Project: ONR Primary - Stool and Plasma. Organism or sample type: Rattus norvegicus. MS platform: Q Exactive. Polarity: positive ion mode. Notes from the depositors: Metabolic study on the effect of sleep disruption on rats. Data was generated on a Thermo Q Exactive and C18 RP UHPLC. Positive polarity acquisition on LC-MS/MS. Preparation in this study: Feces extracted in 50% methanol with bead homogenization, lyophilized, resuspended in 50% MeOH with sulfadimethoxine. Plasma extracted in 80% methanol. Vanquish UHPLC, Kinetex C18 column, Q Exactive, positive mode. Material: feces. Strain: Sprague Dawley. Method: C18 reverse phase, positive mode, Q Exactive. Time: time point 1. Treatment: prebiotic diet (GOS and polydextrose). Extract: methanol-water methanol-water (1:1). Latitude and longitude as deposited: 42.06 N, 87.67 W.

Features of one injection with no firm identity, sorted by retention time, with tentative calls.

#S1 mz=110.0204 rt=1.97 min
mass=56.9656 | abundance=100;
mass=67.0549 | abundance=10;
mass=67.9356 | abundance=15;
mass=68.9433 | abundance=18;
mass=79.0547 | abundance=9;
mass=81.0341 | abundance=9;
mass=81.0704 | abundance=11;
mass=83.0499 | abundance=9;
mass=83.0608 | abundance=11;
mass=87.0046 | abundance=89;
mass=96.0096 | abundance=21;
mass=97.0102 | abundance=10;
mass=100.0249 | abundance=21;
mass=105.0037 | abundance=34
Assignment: Probably not a sample metabolite as such: magnesium adduct ion, MgC2H4N3O+. This scan alone may not settle the call. Confidence 0.90.

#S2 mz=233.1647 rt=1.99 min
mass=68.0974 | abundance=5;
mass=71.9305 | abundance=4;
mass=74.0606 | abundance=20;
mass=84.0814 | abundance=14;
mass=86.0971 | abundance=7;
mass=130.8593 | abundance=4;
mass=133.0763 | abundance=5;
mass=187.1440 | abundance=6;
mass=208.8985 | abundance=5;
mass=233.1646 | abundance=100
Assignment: Likely formula C14H20N2O ([M+H]+, ion C14H21N2O+). Confidence 0.73.
Possible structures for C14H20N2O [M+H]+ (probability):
  Cc1cccc(C)c1NC(=O)C1CCCCN1, p=10%
  Pyrrocaine, Cc1cccc(C)c1NC(=O)CN1CCCC1, p=4%
  not listed, p=86%
Annotated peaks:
  m/z 233.1646 precursor
  m/z 133.0763 C8H9N2+
  m/z 86.0971 C5H12N+
  m/z 84.0814 C5H10N+
  m/z 74.0606 C3H8NO+

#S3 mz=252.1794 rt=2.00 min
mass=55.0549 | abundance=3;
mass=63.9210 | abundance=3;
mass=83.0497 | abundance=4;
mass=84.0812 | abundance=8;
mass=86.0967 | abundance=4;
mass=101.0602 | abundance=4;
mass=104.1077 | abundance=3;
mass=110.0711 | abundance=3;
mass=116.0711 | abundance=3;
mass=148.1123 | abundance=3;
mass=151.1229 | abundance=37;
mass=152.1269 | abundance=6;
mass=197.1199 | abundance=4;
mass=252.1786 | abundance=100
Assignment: Fragments with one fitting formula: 148.1123 C10H14N+, 104.1077 C5H14NO+, 86.0967 C5H12N+, 84.0812 C5H10N+, 55.0549 C4H7+.

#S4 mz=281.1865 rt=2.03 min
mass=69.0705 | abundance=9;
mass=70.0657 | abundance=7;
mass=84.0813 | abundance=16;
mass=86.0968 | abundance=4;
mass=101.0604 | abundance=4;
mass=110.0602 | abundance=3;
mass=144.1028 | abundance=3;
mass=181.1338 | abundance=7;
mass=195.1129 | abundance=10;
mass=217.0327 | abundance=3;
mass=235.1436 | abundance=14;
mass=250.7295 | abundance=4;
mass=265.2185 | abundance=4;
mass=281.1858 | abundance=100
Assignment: Tentative composition C15H25N2O3+. Confidence 0.73.
Annotated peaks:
  m/z 281.1858 precursor
  m/z 235.1436 C13H19N2O2+
  m/z 195.1129 C10H15N2O2+
  m/z 181.1338 C10H17N2O+
  m/z 144.1028 C7H14NO2+
  m/z 110.0602 C6H8NO+
  m/z 101.0604 C5H9O2+
  m/z 86.0968 C5H12N+
  m/z 84.0813 C5H10N+
  m/z 70.0657 C4H8N+
  m/z 69.0705 C5H9+

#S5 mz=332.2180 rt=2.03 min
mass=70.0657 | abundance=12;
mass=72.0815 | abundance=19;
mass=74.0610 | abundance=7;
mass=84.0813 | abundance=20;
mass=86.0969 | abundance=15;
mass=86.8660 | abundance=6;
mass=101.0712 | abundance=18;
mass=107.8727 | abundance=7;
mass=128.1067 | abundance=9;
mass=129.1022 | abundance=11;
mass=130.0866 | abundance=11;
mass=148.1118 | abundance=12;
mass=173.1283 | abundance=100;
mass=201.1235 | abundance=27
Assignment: Likely formula C15H29N3O5 ([M+H]+, ion C15H30N3O5+). Confidence 0.95.
Possible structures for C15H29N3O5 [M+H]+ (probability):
  Thr-Val-Leu, CC(C)CC(NC(=O)C(NC(=O)C(N)C(C)O)C(C)C)C(=O)O, p=21%
  Thr-Val-Ile, CCC(C)C(NC(=O)C(NC(=O)C(N)C(C)O)C(C)C)C(=O)O, p=9%
  not listed, p=70%
Annotated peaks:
  m/z 201.1235 C9H17N2O3+
  m/z 173.1283 C8H17N2O2+
  m/z 148.1118 C10H14N+
  m/z 130.0866 C6H12NO2+
  m/z 129.1022 C6H13N2O+
  m/z 128.1067 C7H14NO+
  m/z 101.0712 C4H9N2O+
  m/z 86.0969 C5H12N+
  m/z 84.0813 C5H10N+
  m/z 74.0610 C3H8NO+
  m/z 72.0815 C4H10N+
  m/z 70.0657 C4H8N+

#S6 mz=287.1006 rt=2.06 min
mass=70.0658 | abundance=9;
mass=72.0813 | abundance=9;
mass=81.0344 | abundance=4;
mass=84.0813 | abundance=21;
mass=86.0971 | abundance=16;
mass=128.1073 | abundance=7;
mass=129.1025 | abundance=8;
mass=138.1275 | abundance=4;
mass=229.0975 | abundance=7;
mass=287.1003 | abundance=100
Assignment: Fragments with one fitting formula: 129.1025 C6H13N2O+, 128.1073 C7H14NO+, 86.0971 C5H12N+, 84.0813 C5H10N+, 72.0813 C4H10N+, 70.0658 C4H8N+.

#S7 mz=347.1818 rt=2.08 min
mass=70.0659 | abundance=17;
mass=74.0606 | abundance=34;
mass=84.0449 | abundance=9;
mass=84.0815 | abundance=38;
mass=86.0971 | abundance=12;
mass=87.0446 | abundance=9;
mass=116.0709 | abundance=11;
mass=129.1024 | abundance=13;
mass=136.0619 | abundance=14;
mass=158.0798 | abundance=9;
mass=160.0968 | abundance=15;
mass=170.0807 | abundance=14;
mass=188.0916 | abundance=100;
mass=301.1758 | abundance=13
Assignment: Fragments with one fitting formula: 160.0968 C7H14NO3+, 136.0619 C5H6N5+, 129.1024 C6H13N2O+, 116.0709 C5H10NO2+, 87.0446 C4H7O2+, 86.0971 C5H12N+, 84.0815 C5H10N+, 84.0449 C4H6NO+, 74.0606 C3H8NO+, 70.0659 C4H8N+. Candidate ion formulas, none certain: C15H27N2O7+ (73% of fragment height).

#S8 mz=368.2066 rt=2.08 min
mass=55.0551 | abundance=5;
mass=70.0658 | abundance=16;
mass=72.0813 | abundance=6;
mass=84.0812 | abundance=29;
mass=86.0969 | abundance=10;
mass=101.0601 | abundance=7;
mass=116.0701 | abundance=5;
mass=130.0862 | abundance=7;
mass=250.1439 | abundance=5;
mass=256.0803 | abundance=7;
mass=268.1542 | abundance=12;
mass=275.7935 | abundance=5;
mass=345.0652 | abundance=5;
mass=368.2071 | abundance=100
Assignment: Candidate ion formulas, none certain: C19H30NO6+ (66% of fragment height). Under C19H30NO6+: fragment formulas: 268.1542 C14H22NO4+, 250.1439 C14H20NO3+, 101.0601 C5H9O2+, 55.0551 C4H7+.

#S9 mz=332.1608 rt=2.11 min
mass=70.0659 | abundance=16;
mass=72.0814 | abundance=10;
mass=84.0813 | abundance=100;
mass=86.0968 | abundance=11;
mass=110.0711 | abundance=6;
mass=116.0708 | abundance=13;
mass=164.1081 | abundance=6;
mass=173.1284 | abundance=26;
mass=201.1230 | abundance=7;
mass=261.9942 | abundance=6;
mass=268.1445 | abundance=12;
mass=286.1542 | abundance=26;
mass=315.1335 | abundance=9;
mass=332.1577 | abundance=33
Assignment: Neutral losses: CH2O2 + H2O to 268.1445. Candidate ion formulas, none certain: C17H22N3O4+ (73% of fragment height). The first would be C17H21N3O4 as [M+H]+. Under C17H22N3O4+: fragments: 315.1335 C17H19N2O4+, 268.1445 C16H18N3O+, 201.1230 C9H17N2O3+, 173.1284 C8H17N2O2+, 164.1081 C10H14NO+, 116.0708 C5H10NO2+, 110.0711 C5H8N3+, 86.0968 C5H12N+, 84.0813 C5H10N+, 72.0814 C4H10N+, 70.0659 C4H8N+.

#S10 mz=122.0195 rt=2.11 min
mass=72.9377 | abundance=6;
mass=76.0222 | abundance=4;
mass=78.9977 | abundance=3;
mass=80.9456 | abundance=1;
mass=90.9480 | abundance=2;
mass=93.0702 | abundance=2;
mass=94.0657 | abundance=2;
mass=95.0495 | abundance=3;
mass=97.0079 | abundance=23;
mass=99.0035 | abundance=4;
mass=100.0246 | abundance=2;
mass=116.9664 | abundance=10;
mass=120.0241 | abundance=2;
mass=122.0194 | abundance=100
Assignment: Not annotated.

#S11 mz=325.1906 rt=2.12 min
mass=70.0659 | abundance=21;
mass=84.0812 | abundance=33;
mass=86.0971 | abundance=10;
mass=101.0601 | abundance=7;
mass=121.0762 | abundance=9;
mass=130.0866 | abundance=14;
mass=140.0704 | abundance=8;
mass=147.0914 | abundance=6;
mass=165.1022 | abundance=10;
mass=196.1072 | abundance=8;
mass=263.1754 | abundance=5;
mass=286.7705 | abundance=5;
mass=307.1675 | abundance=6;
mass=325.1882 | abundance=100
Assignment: Fragments with one fitting formula: 165.1022 C9H13N2O+, 147.0914 C9H11N2+, 130.0866 C6H12NO2+, 121.0762 C7H9N2+, 101.0601 C5H9O2+, 86.0971 C5H12N+, 84.0812 C5H10N+.

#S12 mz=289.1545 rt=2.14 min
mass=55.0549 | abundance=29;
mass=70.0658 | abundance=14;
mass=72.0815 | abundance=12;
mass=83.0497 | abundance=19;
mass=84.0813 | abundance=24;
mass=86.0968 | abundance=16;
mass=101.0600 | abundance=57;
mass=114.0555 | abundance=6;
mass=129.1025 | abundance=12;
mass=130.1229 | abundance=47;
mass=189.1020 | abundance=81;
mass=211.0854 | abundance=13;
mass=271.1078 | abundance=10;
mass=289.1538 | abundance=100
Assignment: Tentative composition C16H21N2O3+. This scan alone may not settle the call. Confidence 0.75.
Annotated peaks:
  m/z 289.1538 precursor
  m/z 189.1020 C11H13N2O+
  m/z 130.1229 C7H16NO+
  m/z 129.1025 C6H13N2O+
  m/z 114.0555 C5H8NO2+
  m/z 101.0600 C5H9O2+
  m/z 86.0968 C5H12N+
  m/z 84.0813 C5H10N+
  m/z 83.0497 C5H7O+
  m/z 72.0815 C4H10N+
  m/z 70.0658 C4H8N+
  m/z 55.0549 C4H7+

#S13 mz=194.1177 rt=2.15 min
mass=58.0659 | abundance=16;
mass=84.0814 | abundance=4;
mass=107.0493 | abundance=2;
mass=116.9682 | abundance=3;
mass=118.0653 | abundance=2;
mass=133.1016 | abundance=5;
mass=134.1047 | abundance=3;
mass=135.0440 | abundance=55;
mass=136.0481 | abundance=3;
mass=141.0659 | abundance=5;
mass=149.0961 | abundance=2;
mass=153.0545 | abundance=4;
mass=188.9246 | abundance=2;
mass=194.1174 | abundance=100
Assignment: [M]+ of C11H16NO2; best candidate, uncertain: (4-carboxyphenyl)methyl-trimethylazanium, C[N+](C)(C)Cc1ccc(C(=O)O)cc1. Confidence 0.55.
Possible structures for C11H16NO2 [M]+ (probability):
  (4-carboxyphenyl)methyl-trimethylazanium, C[N+](C)(C)Cc1ccc(C(=O)O)cc1, p=55%
  (3-carboxyphenyl)methyl-trimethylazanium, C[N+](C)(C)Cc1cccc(C(=O)O)c1, p=6%
  not listed, p=39%
Annotated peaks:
  m/z 194.1174 precursor
  m/z 135.0440 C8H7O2+
  m/z 133.1016 C10H13+
  m/z 84.0814 C5H10N+
  m/z 58.0659 C3H8N+

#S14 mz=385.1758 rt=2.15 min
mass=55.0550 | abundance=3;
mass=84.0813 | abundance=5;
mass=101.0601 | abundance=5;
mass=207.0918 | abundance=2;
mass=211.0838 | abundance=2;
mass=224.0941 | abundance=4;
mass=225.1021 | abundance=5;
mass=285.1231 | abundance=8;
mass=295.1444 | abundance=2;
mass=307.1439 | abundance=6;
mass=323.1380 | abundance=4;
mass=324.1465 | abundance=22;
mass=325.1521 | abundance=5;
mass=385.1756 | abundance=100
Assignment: Fragments with one fitting formula: 101.0601 C5H9O2+, 84.0813 C5H10N+. Candidate ion formulas, none certain: C21H25N2O5+ (81% of fragment height).

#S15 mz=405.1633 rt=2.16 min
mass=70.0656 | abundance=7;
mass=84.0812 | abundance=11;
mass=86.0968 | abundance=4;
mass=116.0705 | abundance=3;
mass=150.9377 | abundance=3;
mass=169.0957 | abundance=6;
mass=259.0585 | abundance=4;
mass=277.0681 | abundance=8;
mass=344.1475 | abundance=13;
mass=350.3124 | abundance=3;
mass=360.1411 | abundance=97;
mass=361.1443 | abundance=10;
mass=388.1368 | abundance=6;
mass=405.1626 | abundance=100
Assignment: Fragments with one fitting formula: 84.0812 C5H10N+, 70.0656 C4H8N+. Candidate ion formulas, none certain: C24H25N2O2S+ (64% of fragment height); C18H26N2NaO7+ (69% of fragment height).
